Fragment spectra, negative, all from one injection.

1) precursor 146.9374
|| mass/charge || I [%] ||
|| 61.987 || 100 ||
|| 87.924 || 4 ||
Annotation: Reads as inorganic or metal-containing ion. Estimated probability 0.80. The spectrum may be mixed. Elutes at 476 s. Energy setting: 60.

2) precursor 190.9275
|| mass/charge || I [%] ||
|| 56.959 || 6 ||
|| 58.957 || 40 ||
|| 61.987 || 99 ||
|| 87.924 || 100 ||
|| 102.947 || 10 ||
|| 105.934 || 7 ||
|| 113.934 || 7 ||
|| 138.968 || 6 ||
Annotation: Reads as inorganic or metal-containing ion. Estimated probability 0.80. Elutes at 484 s. Energy setting: 60.

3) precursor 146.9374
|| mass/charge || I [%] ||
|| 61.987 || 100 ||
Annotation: Reads as inorganic or metal-containing ion. Estimated probability 0.80. The spectrum may be mixed. Elutes at 489 s. Energy setting: 60.

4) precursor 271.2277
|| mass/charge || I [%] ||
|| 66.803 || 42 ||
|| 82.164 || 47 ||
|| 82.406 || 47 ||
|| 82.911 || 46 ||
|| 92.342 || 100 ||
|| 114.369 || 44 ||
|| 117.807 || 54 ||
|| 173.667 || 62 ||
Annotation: Best ion formula, uncertain: C16H31O3-. A better scan would help confirm this. Some main peaks are unassigned, so the spectrum may be mixed. Elutes at 484 s. Energy setting: 60.

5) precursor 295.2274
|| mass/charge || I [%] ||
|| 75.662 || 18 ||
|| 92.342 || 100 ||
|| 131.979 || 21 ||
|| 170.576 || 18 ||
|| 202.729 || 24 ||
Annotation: The ion is C18H31O3-. A better scan would help confirm this. Some main peaks are unassigned, so the spectrum may be mixed. Elutes at 480 s. Energy setting: 60.

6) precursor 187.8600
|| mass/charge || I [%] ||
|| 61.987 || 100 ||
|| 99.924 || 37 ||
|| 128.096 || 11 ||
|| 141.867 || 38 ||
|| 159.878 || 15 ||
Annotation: Reads as inorganic or metal-containing ion. Estimated probability 0.80. Elutes at 480 s. Energy setting: 60.

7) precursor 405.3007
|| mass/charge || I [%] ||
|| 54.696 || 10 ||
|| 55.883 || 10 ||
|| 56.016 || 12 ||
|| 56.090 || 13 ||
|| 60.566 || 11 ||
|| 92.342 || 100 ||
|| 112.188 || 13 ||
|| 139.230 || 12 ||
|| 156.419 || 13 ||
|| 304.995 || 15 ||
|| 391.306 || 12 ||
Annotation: Best ion formula, uncertain: C25H41O4-. Some main peaks are unassigned, so the spectrum may be mixed. Elutes at 486 s. Energy setting: 60.

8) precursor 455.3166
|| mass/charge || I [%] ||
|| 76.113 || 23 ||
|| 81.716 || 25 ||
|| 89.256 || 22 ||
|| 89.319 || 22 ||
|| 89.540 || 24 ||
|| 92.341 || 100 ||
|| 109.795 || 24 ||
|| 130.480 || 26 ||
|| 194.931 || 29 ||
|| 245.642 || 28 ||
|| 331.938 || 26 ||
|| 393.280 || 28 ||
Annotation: Best ion formula, uncertain: C29H43O4-. A better scan would help confirm this. Some main peaks are unassigned, so the spectrum may be mixed. Elutes at 482 s. Energy setting: 60.

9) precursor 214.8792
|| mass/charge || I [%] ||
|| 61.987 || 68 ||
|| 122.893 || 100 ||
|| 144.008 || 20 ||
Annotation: Reads as inorganic or metal-containing ion. A better scan would help confirm this. Estimated probability 0.76. Elutes at 486 s. Energy setting: 60.

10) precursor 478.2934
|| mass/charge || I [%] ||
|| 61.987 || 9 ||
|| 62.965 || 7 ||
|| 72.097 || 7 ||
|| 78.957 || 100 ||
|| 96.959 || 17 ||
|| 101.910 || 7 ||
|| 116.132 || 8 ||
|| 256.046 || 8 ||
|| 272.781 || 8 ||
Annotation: Best ion formula, uncertain: C23H45NO7P-. Some main peaks are unassigned, so the spectrum may be mixed. Elutes at 482 s. Energy setting: 60.

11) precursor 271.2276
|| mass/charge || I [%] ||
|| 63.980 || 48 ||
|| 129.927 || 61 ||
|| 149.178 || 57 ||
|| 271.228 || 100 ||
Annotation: Best ion formula, uncertain: C16H31O3-. Some main peaks are unassigned, so the spectrum may be mixed. Elutes at 471 s. Energy setting: 60.

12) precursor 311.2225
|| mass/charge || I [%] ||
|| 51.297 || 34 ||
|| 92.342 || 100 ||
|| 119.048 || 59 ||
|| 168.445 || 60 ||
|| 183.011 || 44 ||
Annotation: Best ion formula, uncertain: C18H31O4-. A better scan would help confirm this. Some main peaks are unassigned, so the spectrum may be mixed. Elutes at 473 s. Energy setting: 60.

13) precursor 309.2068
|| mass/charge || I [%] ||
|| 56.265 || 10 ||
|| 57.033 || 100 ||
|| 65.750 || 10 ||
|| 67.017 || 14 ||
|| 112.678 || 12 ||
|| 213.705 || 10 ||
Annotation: Best ion formula, uncertain: C18H29O4-. Elutes at 473 s. Energy setting: 60.

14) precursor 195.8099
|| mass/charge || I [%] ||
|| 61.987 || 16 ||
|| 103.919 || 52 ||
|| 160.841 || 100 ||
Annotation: Reads as inorganic or metal-containing ion. A better scan would help confirm this. Estimated probability 0.78. The spectrum may be mixed. Elutes at 471 s. Energy setting: 60.

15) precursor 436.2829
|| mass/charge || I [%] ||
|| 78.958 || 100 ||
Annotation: Best ion formula, uncertain: C21H43NO6P-. Some main peaks are unassigned, so the spectrum may be mixed. Elutes at 488 s. Energy setting: 60.

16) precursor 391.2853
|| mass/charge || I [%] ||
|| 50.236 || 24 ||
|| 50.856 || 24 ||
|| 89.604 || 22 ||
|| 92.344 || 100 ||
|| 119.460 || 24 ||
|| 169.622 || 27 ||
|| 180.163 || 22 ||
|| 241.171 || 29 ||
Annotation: Best ion formula, uncertain: C24H39O4-. A better scan would help confirm this. Some main peaks are unassigned, so the spectrum may be mixed. Elutes at 480 s. Energy setting: 60.

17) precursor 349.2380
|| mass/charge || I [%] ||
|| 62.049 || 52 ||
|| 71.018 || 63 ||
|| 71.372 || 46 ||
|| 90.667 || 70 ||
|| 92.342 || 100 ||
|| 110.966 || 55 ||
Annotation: Best ion formula, uncertain: C21H33O4-. Some main peaks are unassigned, so the spectrum may be mixed. Elutes at 469 s. Energy setting: 60.

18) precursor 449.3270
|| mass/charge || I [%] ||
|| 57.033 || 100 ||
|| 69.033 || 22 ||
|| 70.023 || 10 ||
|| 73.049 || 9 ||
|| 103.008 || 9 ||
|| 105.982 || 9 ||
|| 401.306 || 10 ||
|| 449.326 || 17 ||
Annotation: Best ion formula, uncertain: C27H45O5-. A better scan would help confirm this. Elutes at 480 s. Energy setting: 60.

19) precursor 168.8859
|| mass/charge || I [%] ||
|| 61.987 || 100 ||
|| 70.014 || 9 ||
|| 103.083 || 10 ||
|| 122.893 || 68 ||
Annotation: Reads as inorganic or metal-containing ion. Estimated probability 0.65. Elutes at 478 s. Energy setting: 60.

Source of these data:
Source: Rattus norvegicus
Acquired on: Thermo Q Exactive Orbitrap
Dose: 0.315 g/kg body weight
Time: 2 weeks
Treatment: Rhododendron molle extract
Material: feces
Health: CCl4-induced liver fibrosis
Study: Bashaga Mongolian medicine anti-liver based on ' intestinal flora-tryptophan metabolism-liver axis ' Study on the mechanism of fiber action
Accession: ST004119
